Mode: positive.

{"Spectrum": 1, "PrecMz": 209.1172, "data": {"135.080": [74, "C9H11O+ (C3H6O2 lost)"],"149.023": 2,"209.117": [100, "C12H17O3+ precursor"]}}
Result: C12H17O3+; most likely C12H16O3 as [M+H]+. No structure assigned. Confidence 0.84. tR 17.3 min. Collision energy 23.

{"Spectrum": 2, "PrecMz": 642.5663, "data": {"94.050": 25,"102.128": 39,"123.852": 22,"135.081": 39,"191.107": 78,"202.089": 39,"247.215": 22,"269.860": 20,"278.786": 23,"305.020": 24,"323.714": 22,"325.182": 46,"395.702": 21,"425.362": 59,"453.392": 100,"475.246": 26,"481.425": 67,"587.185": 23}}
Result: Composition C38H76NO6+; not identified further. tR 17.3 min. Collision energy 23.

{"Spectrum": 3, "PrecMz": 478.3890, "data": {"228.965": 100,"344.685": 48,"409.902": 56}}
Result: Tentative composition C29H52NO4+. Much of the strong signal is not assigned to this ion. The spectrum may be mixed. tR 17.3 min. Collision energy 23.

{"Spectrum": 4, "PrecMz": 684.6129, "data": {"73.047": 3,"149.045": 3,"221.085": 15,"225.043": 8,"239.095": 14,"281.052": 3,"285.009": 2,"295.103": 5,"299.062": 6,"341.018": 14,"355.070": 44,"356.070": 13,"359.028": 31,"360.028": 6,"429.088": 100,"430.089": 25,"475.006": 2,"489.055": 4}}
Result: Reads as siloxane background ion. Confidence 0.95. The spectrum may be mixed. tR 17.4 min. Collision energy 23.

{"Spectrum": 5, "PrecMz": 453.3936, "data": {"57.070": [4, "C4H9+"],"71.086": [4, "C5H11+"],"81.070": [7, "C6H9+"],"81.916": 1,"83.086": [1, "C6H11+"],"85.101": [1, "C6H13+"],"95.086": [4, "C7H11+"],"97.101": [1, "C7H13+"],"99.080": [2, "C6H11O+"],"109.101": [3, "C8H13+"],"127.111": [4, "C8H15O+"],"133.086": 1,"155.143": [5, "C10H19O+"],"183.174": [3, "C12H23O+"],"211.205": [2, "C14H27O+"],"228.964": 2,"363.987": 1,"453.393": [100, "C28H53O4+ precursor"]}}
Result: Tentative composition C28H53O4+. tR 17.4 min. Collision energy 23.

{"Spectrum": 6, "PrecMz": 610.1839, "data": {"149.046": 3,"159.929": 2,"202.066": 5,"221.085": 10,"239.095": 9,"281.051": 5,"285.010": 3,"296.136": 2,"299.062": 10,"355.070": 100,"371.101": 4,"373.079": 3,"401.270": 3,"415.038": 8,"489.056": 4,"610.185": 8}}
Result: Reads as siloxane background ion. Confidence 0.95. tR 17.4 min. Collision energy 23.

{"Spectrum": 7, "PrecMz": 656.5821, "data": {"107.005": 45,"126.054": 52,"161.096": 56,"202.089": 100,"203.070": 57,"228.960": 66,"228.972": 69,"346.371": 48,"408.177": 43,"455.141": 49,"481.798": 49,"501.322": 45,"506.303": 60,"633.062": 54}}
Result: Tentative composition C39H78NO6+. A better scan would help confirm this. Much of the strong signal is not assigned to this ion. tR 17.5 min. Collision energy 23.

{"Spectrum": 8, "PrecMz": 586.5038, "data": {"66.884": 16,"79.967": 16,"85.101": [30, "C6H13+"],"89.060": 64,"133.086": 63,"177.112": 21,"178.939": 17,"201.812": 21,"202.077": 100,"221.138": 21,"243.232": [28, "C15H31O2+"],"287.258": [24, "C17H35O3+"],"369.303": 28,"397.332": [76, "C24H45O4+"],"425.363": [73, "C26H49O4+"],"569.425": 41}}
Result: Composition C34H68NO6+; not identified further. Likely class: Glycerolipids. Confidence 1.00. tR 17.5 min. Collision energy 23.

{"Spectrum": 9, "PrecMz": 376.2118, "data": {"137.023": [15, "C7H5O3+"],"202.078": [100, "C16H10+•"],"236.843": 15,"376.211": [33, "C21H30NO5+ precursor"]}}
Result: Tentative composition C21H30NO5+. Confidence 0.60. tR 17.5 min. Collision energy 23.

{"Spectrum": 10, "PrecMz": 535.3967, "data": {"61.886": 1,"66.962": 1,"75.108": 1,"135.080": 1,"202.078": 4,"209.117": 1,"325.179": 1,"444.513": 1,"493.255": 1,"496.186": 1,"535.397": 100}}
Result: Tentative composition C30H56NaO6+. Another ion of the same compound would help confirm this. tR 17.5 min. Collision energy 23.

{"Spectrum": 11, "PrecMz": 398.3628, "data": {"57.070": [20, "C4H9+"],"58.073": 4,"71.086": [10, "C5H11+"],"81.070": [18, "C6H9+"],"82.073": 9,"95.086": [9, "C7H11+"],"98.096": [7, "C6H12N+"],"99.080": [8, "C6H11O+"],"116.107": [46, "C6H14NO+"],"127.112": [32, "C8H15O+"],"128.115": 11,"134.118": [67, "C6H16NO2+"],"155.143": [20, "C10H19O+"],"156.146": 13,"202.078": 22,"323.294": [13, "C21H39O2+ (C3H9NO lost)"],"380.353": [58, "C24H46NO2+ (H2O lost)"],"398.363": [100, "C24H48NO3+ precursor"]}}
Result: A weak lead: FA 18:1 amide of diisopropanolamine, C24H47NO3, [M+H]+. Confidence 0.58. The spectrum may be mixed. tR 17.5 min. Collision energy 23.

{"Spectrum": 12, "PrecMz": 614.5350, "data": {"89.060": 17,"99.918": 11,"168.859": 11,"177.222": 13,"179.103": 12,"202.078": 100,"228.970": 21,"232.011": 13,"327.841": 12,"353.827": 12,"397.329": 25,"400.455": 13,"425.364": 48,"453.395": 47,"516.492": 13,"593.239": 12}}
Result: Composition C36H72NO6+; not identified further. A better scan would help confirm this. tR 17.5 min. Collision energy 23.

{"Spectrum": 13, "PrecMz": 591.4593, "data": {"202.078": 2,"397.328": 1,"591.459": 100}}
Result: Tentative composition C34H64NaO6+. A better scan would help confirm this. tR 17.5 min. Collision energy 23.

{"Spectrum": 14, "PrecMz": 404.2067, "data": {"52.434": 14,"71.547": 14,"78.379": 16,"111.328": 15,"202.078": [100, "C16H10+•"],"203.082": 22,"377.281": 18}}
Result: Tentative composition C22H30NO6+. A better scan would help confirm this. Confidence 0.69. tR 17.5 min. Collision energy 23.
Candidates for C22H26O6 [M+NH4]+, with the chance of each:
Tofogliflozin, CCc1ccc(Cc2ccc3c(c2)C2(OC3)OC(CO)C(O)C(O)C2O)cc1 (24%)
other (76%)

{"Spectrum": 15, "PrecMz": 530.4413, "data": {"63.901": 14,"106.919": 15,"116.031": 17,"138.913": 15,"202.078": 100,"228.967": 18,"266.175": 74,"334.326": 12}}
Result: Tentative composition C30H60NO6+. A better scan would help confirm this. tR 17.5 min. Collision energy 23.

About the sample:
Organism: Homo sapiens
Acquired on: Thermo Orbitrap Exploris 240
Sample: strain: HFF-hTERT fibroblasts; material: cultured fibroblast cells; time: 72 hours post infection; treatment: HCMV infection (TB40/E-GFP); sample source: Primary human fibroblast cells (HFF)
Dataset: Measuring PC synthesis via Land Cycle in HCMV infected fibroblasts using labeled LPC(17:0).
